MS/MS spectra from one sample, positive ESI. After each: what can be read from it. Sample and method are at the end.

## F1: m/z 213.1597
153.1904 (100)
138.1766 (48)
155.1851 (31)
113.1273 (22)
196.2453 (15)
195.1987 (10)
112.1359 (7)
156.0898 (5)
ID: Ion formula probably C11H21N2O2+. Some main peaks are unassigned, so the spectrum may be mixed. It comes off at 75.1 min.

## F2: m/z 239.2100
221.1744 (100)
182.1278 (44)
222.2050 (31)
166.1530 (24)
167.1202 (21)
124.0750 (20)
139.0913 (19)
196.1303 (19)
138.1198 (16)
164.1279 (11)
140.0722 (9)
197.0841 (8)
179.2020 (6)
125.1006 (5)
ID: Ion formula C14H27N2O+; adduct and structure open. This scan alone may not settle the call. Some main peaks are unassigned, so the spectrum may be mixed. It comes off at 74.9 min.

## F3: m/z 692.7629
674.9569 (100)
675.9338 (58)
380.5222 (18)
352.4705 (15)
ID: Reads as inorganic or metal-containing ion. (p = 0.80). It comes off at 74.5 min.

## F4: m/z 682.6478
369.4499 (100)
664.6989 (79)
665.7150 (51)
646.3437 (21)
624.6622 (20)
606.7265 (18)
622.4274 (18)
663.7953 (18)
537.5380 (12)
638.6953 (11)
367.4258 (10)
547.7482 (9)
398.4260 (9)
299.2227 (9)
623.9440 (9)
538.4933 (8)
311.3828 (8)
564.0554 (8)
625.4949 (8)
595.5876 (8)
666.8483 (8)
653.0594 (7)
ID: Ion formula probably C46H84NO2+. This scan alone may not settle the call. It comes off at 73.9 min.

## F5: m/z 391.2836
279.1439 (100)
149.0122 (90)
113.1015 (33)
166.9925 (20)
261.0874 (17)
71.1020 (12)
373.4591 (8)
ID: Ion formula probably C24H39O4+. This scan alone may not settle the call. Some main peaks are unassigned, so the spectrum may be mixed. It comes off at 74.2 min.

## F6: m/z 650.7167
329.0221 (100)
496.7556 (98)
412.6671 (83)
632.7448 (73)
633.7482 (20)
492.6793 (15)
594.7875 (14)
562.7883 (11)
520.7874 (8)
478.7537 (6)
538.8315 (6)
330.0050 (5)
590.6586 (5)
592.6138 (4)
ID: Ion formula C44H92NO+; adduct and structure open. This scan alone may not settle the call. It comes off at 74.8 min.

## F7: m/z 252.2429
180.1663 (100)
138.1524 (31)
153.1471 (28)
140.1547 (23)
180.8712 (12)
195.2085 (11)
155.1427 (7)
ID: Ion formula C15H30N3+; adduct and structure open. This scan alone may not settle the call. Some main peaks are unassigned, so the spectrum may be mixed. It comes off at 74.0 min.

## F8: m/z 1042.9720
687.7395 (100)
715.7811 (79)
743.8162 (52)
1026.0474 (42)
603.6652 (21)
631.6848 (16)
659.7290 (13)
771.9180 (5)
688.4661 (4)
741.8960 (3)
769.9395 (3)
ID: Ion formula probably C67H128NO6+. It comes off at 74.3 min.

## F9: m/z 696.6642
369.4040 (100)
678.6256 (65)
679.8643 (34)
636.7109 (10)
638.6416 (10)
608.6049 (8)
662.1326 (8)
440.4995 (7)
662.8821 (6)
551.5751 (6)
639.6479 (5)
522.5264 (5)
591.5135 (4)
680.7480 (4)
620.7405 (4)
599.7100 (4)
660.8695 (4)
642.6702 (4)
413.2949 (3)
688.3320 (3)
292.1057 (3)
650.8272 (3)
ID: Ion formula probably C47H86NO2+. This scan alone may not settle the call. It comes off at 74.4 min.

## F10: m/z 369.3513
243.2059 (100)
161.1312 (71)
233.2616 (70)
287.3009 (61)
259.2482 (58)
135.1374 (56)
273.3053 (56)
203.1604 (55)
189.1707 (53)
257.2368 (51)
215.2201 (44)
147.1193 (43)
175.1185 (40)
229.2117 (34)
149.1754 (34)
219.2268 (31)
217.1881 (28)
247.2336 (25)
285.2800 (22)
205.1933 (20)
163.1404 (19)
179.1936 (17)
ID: Ion formula C27H45+; adduct and structure open. This scan alone may not settle the call. Some main peaks are unassigned, so the spectrum may be mixed. It comes off at 74.4 min.

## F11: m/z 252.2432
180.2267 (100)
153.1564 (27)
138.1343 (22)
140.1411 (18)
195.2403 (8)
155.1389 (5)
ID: Ion formula C15H30N3+; adduct and structure open. This scan alone may not settle the call. Some main peaks are unassigned, so the spectrum may be mixed. It comes off at 75.1 min.

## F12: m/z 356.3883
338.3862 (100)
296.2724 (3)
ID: Ion formula probably C23H50NO+. This scan alone may not settle the call. Some main peaks are unassigned, so the spectrum may be mixed. It comes off at 74.8 min.

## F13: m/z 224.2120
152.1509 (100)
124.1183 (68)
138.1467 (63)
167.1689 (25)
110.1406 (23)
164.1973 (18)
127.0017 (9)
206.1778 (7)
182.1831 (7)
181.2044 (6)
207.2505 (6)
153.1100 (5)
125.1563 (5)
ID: Ion formula C13H26N3+; adduct and structure open. This scan alone may not settle the call. Some main peaks are unassigned, so the spectrum may be mixed. It comes off at 74.6 min.

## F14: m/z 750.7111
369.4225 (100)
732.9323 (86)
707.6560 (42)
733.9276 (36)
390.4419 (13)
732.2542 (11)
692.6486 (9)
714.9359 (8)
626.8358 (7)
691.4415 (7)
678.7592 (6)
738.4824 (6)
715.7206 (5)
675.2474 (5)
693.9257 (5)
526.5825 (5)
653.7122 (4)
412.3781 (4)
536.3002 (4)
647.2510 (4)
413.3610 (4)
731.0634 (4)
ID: Ion formula probably C51H92NO2+. This scan alone may not settle the call. It comes off at 75.1 min.

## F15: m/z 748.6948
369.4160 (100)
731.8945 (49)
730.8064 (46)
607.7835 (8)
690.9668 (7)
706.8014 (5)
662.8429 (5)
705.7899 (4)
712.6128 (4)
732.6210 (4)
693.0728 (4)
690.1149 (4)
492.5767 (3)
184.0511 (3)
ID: Ion formula probably C51H90NO2+. This scan alone may not settle the call. It comes off at 74.3 min.

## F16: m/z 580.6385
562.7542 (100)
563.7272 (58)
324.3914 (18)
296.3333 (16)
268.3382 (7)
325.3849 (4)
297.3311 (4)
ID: Reads as inorganic or metal-containing ion. (p = 0.80). It comes off at 74.8 min.

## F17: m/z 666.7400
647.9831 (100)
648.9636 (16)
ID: Reads as inorganic or metal-containing ion. This scan alone may not settle the call. (p = 0.78). It comes off at 74.6 min.

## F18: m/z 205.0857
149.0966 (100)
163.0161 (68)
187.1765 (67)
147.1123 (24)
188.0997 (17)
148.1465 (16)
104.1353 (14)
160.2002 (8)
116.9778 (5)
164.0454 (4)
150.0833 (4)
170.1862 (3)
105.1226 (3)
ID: Ion formula probably C12H13O3+. Some main peaks are unassigned, so the spectrum may be mixed. It comes off at 74.7 min.

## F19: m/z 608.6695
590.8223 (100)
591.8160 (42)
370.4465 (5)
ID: Ion formula probably C41H86NO+. It comes off at 74.2 min.

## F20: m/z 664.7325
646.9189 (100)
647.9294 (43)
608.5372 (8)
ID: Reads as inorganic or metal-containing ion. (p = 0.80). It comes off at 75.2 min.

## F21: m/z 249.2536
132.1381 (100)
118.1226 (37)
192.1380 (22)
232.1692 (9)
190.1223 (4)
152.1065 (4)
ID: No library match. No confident formula. Low-mass fragments fit 132.1381 C7H18NO+, 118.1226 C6H16NO+. It comes off at 74.6 min.

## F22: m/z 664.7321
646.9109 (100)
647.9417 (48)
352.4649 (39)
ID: Reads as inorganic or metal-containing ion. (p = 0.80). It comes off at 74.1 min.

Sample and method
Source: Homo sapiens
Mass spectrometer: LTQ Orbitrap Velos
Run details: treatment: icMERS-CoV infection; material: primary human airway epithelial cells; time: 0 h; method: lipidomics LC-MS/MS positive mode, HSS T3 column, LTQ Orbitrap Velos
Study: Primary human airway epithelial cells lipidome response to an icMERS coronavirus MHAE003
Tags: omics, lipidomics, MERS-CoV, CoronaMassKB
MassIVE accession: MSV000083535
